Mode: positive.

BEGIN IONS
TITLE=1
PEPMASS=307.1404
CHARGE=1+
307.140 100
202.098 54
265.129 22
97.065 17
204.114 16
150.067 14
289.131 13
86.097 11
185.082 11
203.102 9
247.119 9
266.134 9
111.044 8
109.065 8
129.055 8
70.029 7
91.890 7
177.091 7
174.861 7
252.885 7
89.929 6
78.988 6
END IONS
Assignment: Best ion formula, uncertain: C14H19N4O4+. tR 55 s.
Fragment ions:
- 70.029: C3H4NO+
- 86.097: C5H12N+
- 97.065: C6H9O+
- 109.065: C7H9O+ loss of C7H10N4O3
- 111.044: C6H7O2+ loss of C8H12N4O2
- 129.055: C6H9O3+ loss of C8H10N4O
- 150.067: C7H8N3O+ loss of C7H11NO3
- 177.091: C11H13O2+ loss of C3H6N4O2
- 202.098: C11H12N3O+ loss of C3H7NO3
- 204.114: C11H14N3O+ loss of C3H5NO3
- 247.119: C12H15N4O2+ loss of C2H4O2
- 265.129: C12H17N4O3+ loss of C2H2O
- 289.131: C14H17N4O3+ loss of H2O
- 307.140: C14H19N4O4+ (precursor)
Candidates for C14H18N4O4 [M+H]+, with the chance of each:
- N-(4-acetamido-3-nitro-2-pyrrolidin-1-ylphenyl)acetamide, CC(=O)Nc1ccc(NC(C)=O)c([N+](=O)[O-])c1N1CCCC1 (0.30)
- none of these (0.70)

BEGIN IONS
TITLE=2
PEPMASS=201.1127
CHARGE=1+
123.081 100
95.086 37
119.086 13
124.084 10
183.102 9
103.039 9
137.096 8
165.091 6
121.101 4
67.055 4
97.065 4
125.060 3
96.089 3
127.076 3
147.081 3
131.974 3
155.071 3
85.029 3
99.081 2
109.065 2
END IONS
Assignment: Likely formula C10H16O4 ([M+H]+, ion C10H17O4+). tR 57 s.
Fragment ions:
- 67.055: C5H7+ loss of C5H10O4
- 95.086: C7H11+ loss of C3H6O4
- 103.039: C4H7O3+ loss of C6H10O
- 119.086: C9H11+ loss of CH6O4
- 137.096: C9H13O+ loss of CH2O2 + H2O
- 165.091: C10H13O2+ loss of 2 H2O
- 183.102: C10H15O3+ loss of H2O

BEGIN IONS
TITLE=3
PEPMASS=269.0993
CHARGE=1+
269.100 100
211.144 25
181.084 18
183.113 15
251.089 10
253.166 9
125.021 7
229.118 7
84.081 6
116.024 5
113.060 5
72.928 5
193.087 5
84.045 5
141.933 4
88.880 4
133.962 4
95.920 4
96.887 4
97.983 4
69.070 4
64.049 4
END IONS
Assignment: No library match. Formula: undetermined. Losses from the precursor: H2O to 251.089. Low-mass fragments fit 113.060 C6H9O2+, 84.081 C5H10N+, 84.045 C4H6NO+, 69.070 C5H9+. Possible markers: 84.081 (lysine or pipecolate immonium), 84.045 (glutamate or glutamine fragment). tR 58 s.

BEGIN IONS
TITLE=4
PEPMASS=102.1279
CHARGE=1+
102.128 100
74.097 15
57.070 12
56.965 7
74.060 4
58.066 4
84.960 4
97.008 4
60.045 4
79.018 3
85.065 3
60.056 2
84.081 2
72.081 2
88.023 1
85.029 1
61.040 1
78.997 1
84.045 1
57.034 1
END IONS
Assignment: Likely formula C6H15N ([M+H]+, ion C6H16N+). Likely class: Organonitrogen compounds. tR 59 s.
Fragment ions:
- 57.070: C4H9+ loss of C2H7N
- 58.066: C3H8N+ loss of C3H8
- 72.081: C4H10N+ loss of C2H6
- 74.097: C4H12N+ loss of C2H4
- 102.128: C6H16N+ (precursor)
Candidates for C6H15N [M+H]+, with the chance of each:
- Triethylamine, CCN(CC)CC (0.43)
- none of these (0.57)

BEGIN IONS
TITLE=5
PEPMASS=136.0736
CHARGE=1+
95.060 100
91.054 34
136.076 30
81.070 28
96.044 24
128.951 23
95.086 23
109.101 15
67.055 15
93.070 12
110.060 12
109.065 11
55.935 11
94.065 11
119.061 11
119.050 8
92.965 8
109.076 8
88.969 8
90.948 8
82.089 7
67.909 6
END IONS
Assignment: Best ion formula, uncertain: C8H10NO+. tR 60 s.

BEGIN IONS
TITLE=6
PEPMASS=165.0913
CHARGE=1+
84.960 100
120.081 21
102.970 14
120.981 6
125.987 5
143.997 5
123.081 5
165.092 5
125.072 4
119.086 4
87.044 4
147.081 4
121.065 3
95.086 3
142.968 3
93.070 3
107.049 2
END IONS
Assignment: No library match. Formula: undetermined. Low-mass fragments fit 120.081 C8H10N+. Possible markers: 120.081 (phenylalanine immonium). tR 61 s.

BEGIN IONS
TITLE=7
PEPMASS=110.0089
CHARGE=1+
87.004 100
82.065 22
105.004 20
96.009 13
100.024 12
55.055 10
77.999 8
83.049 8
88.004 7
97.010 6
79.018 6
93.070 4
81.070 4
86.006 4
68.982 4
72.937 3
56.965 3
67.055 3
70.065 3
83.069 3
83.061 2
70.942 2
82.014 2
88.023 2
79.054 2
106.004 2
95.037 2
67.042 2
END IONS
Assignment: Reads as magnesium adduct ion (MgC3H4NO2+). tR 61 s.

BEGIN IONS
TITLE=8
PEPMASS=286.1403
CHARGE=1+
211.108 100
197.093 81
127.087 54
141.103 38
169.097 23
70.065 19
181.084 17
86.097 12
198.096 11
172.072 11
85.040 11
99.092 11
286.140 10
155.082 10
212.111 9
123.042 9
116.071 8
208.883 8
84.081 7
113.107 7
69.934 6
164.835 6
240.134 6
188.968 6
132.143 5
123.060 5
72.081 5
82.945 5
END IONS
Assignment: Likely formula C12H19N3O5 ([M+H]+, ion C12H20N3O5+). Likely class: Carboxylic acids and derivatives. tR 61 s.
Fragment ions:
- 70.065: C4H8N+
- 72.081: C4H10N+
- 84.081: C5H10N+
- 85.040: C3H5N2O+
- 86.097: C5H12N+
- 99.092: C5H11N2+ loss of C7H9NO5
- 113.107: C6H13N2+ loss of C6H7NO5
- 116.071: C5H10NO2+ loss of C7H10N2O3
- 127.087: C6H11N2O+ loss of C6H9NO4
- 141.103: C7H13N2O+ loss of C5H7NO4
- 155.082: C7H11N2O2+ loss of C5H9NO3
- 169.097: C8H13N2O2+ loss of C4H7NO3
- 172.072: C6H10N3O3+ loss of C6H10O2
- 181.084: C8H11N3O2+•
- 197.093: C9H13N2O3+ loss of C3H7NO2
- 211.108: C10H15N2O3+ loss of C2H5NO2
- 240.134: C11H18N3O3+ loss of CH2O2
- 286.140: C12H20N3O5+ (precursor)

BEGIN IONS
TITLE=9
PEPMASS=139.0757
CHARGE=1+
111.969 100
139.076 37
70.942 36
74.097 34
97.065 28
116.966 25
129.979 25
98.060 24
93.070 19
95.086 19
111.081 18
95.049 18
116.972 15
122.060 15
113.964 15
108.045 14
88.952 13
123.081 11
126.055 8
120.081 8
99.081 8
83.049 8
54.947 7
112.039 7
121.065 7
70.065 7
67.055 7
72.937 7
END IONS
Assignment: The ion is C8H11O2+. A better scan would help confirm this. Much of the strong signal is not assigned to this ion. tR 63 s.

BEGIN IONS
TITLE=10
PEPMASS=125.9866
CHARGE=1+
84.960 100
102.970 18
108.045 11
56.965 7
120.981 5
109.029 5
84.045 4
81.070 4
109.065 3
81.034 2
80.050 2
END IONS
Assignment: Reads as calcium adduct ion (CaC3H4NO2+). tR 64 s.

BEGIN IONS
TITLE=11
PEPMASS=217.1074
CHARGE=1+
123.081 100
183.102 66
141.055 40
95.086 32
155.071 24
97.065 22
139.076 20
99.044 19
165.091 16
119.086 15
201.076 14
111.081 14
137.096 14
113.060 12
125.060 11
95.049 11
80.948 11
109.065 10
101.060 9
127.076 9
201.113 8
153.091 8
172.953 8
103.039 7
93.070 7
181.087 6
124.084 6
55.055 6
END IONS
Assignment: Likely formula C10H16O5 ([M+H]+, ion C10H17O5+). tR 64 s.
Fragment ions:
- 55.055: C4H7+ loss of C6H10O5
- 93.070: C7H9+ loss of C3H8O5
- 95.049: C6H7O+ loss of C4H10O4
- 95.086: C7H11+ loss of C3H6O5
- 97.065: C6H9O+ loss of C4H8O4
- 99.044: C5H7O2+ loss of C5H10O3
- 101.060: C5H9O2+ loss of C5H8O3
- 103.039: C4H7O3+ loss of C6H10O2
- 109.065: C7H9O+ loss of C3H8O4
- 111.081: C7H11O+ loss of C3H6O4
- 113.060: C6H9O2+ loss of C4H8O3
- 119.086: C9H11+ loss of CH6O5
- 125.060: C7H9O2+ loss of C3H8O3
- 127.076: C7H11O2+ loss of C3H6O3
- 137.096: C9H13O+ loss of CH4O4
- 139.076: C8H11O2+ loss of C2H6O3
- 141.055: C7H9O3+ loss of C3H8O2
- 153.091: C9H13O2+ loss of CH2O2 + H2O
- 155.071: C8H11O3+ loss of C2H6O2
- 181.087: C10H13O3+ loss of 2 H2O
- 201.076: C9H13O5+ loss of CH4

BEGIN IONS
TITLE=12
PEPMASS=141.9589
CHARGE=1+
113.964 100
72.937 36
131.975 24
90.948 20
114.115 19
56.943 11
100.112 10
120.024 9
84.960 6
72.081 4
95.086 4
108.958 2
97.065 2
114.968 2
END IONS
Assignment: Likely inorganic or metal-containing ion. tR 65 s.

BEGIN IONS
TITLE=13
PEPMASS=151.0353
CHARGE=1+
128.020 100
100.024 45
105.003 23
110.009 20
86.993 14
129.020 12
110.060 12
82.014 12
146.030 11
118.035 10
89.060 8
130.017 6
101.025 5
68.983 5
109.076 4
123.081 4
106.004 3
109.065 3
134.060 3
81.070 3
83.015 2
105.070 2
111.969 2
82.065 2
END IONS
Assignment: Reads as magnesium adduct ion (MgC5H7N2O2+). tR 66 s.

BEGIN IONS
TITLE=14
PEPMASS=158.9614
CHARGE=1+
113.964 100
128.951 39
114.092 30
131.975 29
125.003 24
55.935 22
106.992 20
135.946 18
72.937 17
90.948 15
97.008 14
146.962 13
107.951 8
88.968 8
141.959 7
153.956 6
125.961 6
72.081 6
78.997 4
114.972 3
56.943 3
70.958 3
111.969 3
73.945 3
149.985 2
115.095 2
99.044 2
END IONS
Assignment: Likely inorganic or metal-containing ion. tR 66 s.

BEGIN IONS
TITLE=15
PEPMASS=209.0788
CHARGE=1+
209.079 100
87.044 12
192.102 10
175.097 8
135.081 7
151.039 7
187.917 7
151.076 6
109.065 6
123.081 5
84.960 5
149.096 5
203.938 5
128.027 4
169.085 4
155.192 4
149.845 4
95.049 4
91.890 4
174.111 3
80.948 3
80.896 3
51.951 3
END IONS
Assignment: Best ion formula, uncertain: C9H14NaO4+. A better scan would help confirm this. tR 66 s.

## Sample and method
Source: Mus musculus
Instrument: Q Exactive
Treatment: mono-colonized with Clostridium ramosum
Material: feces
Data set: Mono-Colonized GF Reporter Mice
Tags: Germ-free, Mouse
